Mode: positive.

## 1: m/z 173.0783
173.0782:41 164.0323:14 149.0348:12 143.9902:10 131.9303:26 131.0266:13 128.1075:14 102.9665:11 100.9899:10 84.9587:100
Reads as inorganic or metal-containing ion. This scan alone may not settle the call. Observed at 0.6 min.

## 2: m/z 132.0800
132.0803:100[C9H10N+ precursor] 122.0166:1 117.0560:17[C8H7N+•] 115.9496:2 115.0556:4 113.9779:3 113.9584:2 86.0944:10 78.0471:3[C6H6+•]
Ion formula probably C9H10N+. This scan alone may not settle the call. Observed at 1.9 min.

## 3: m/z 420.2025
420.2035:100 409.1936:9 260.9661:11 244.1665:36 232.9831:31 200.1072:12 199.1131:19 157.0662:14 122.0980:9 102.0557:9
Unknown. Observed at 2.3 min.

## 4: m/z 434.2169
434.2175:100[C23H32NO7+ precursor] 389.6699:3 373.0981:3 262.9912:4 259.1919:9[C17H25NO+•] 258.1836:56[C17H24NO+] 201.1257:12 199.1116:10[C14H15O+] 157.0656:7 133.0620:4
Tentatively dextrorphan O-glucuronide, CN1CCC23CCCCC2C1Cc1ccc(OC2OC(C(=O)O)C(O)C(O)C2O)cc13 or a related isomer (C23H31NO7, [M+H]+). Observed at 2.3 min.
Possible structures for C23H31NO7 [M+H]+ (probability): dextrorphan O-glucuronide, CN1CCC23CCCCC2C1Cc1ccc(OC2OC(C(=O)O)C(O)C(O)C2O)cc13 0.68; CN1CCC23CCC1CC2CCc1ccc(OC2OC(C(=O)O)C(O)C(O)C2O)cc13 0.05; none of these 0.27

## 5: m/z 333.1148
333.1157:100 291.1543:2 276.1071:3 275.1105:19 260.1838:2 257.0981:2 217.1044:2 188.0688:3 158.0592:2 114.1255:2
Ion formula probably C12H22NaO9+. Observed at 2.4 min.

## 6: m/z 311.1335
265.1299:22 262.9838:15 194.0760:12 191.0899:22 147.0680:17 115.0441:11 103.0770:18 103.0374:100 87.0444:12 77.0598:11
Ion formula probably C12H23O9+. This scan alone may not settle the call. Much of the strong signal is not assigned to this ion. Observed at 2.4 min.

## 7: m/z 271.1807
271.1812:22[C17H23N2O+ precursor] 211.1279:8 204.8040:7 183.1019:10 182.0967:100[C13H12N+] 168.9456:7 167.0732:62[C12H9N+•] 123.1262:6 93.0690:7[C7H9+] 90.0910:12[C4H12NO+]
[M+H]+ of C17H22N2O; best candidate, uncertain: Doxylamine, CN(C)CCOC(C)(c1ccccc1)c1ccccn1. This scan alone may not settle the call. Observed at 2.5 min.
Possible structures for C17H22N2O [M+H]+ (probability): Doxylamine, CN(C)CCOC(C)(c1ccccc1)c1ccccn1 0.54; CNCCCOC(C)(c1ccccc1)c1ccccn1 (in silico) 0.03; none of these 0.43

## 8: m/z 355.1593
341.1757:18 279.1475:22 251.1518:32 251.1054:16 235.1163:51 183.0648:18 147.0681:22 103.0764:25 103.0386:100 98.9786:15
C14H27O10+; most likely C14H26O10 as [M+H]+. No structure assigned. Much of the strong signal is not assigned to this ion. Observed at 2.6 min.

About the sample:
Organism: Homo sapiens
MS platform: maXis 4G
Study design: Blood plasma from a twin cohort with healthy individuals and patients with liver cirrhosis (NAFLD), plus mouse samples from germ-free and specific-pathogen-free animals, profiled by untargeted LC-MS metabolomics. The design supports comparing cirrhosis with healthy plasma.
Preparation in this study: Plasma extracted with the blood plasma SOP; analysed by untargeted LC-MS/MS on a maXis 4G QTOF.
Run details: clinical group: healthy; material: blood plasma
Dataset: Nobel twin study blood plasma
MassIVE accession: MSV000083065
